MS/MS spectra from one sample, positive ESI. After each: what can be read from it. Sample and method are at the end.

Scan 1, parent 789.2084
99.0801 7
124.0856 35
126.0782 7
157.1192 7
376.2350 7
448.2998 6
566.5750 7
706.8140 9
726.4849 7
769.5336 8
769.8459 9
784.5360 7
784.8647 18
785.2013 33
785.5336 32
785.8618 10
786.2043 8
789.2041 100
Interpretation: Small ions: 99.0801 C6H11O+. Formula: undetermined. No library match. It comes off at 10.1 min.

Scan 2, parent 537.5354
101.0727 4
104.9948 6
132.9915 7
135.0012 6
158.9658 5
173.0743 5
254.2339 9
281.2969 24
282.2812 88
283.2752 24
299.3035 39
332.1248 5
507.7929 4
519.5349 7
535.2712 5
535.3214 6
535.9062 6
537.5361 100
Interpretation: Tentative composition C34H69N2O2+. It comes off at 10.3 min.

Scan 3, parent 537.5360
123.0379 4
281.2982 30
282.2783 100 C18H36NO+
283.2828 26
299.3049 15 C18H39N2O+
300.3148 11
371.1230 5
424.4471 4
535.3229 5
537.5282 48 C34H69N2O2+ (precursor)
Interpretation: Tentatively N-[2-(hexadecanoylamino)ethyl]hexadecanamide, CCCCCCCCCCCCCCCC(=O)NCCNC(=O)CCCCCCCCCCCCCCC or a related isomer (C34H68N2O2, [M+H]+). This scan alone may not settle the call. It comes off at 10.3 min.
Structure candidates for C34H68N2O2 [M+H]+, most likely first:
  N-[2-(hexadecanoylamino)ethyl]hexadecanamide, CCCCCCCCCCCCCCCC(=O)NCCNC(=O)CCCCCCCCCCCCCCC (0.59)
  none of these (0.41)

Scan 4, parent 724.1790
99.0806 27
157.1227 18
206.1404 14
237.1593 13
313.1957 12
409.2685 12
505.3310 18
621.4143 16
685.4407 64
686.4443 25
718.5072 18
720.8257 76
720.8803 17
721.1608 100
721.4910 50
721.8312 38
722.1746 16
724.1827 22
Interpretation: Small ions: 157.1227 C9H17O2+, 99.0806 C6H11O+. Formula: undetermined. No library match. It comes off at 10.2 min.

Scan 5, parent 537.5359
173.0738 5
173.9879 4
203.0504 6
206.0370 5
209.1121 5
235.1000 5
281.2956 22 C18H37N2+
282.2788 100 C18H36NO+
283.2791 7
287.1294 5
299.3047 27 C18H39N2O+
300.3122 10
336.8030 4
344.8178 4
497.9986 6
521.5325 4
534.4645 7
537.5324 40 C34H69N2O2+ (precursor)
Interpretation: Ion C34H69N2O2+, likely [M+H]+ of C34H68N2O2; structure open. This scan alone may not settle the call. It comes off at 10.3 min.
Structure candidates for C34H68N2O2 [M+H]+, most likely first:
  N-[2-(hexadecanoylamino)ethyl]hexadecanamide, CCCCCCCCCCCCCCCC(=O)NCCNC(=O)CCCCCCCCCCCCCCC (0.32)
  2-hexyl-N-[2-(2-hexyldecanoylamino)ethyl]decanamide, CCCCCCCCC(CCCCCC)C(=O)NCCNC(=O)C(CCCCCC)CCCCCCCC (0.04)
  none of these (0.64)

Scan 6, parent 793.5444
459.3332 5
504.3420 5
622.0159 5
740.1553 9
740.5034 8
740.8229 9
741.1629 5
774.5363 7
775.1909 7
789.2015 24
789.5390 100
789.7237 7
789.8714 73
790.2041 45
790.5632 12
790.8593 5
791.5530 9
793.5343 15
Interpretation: Tentative composition C44H78N2O8P+. Another ion of the same compound would help confirm this. Much of the strong signal is not assigned to this ion. It comes off at 10.3 min.

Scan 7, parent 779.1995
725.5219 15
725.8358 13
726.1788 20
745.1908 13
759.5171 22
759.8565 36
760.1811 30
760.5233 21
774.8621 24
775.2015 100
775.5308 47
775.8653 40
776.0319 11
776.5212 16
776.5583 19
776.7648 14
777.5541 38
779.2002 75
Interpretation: Tentative composition C33H40NaO20+. It comes off at 10.5 min.
